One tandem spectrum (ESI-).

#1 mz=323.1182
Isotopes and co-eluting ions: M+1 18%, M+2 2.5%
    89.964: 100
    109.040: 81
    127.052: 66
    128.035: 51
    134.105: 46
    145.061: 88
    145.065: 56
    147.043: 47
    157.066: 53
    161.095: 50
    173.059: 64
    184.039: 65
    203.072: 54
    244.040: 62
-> No confident formula. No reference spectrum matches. It comes off at 3.1 min. Collision energy 15.

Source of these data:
Mass spectrometer: Waters SYNAPT G2-S
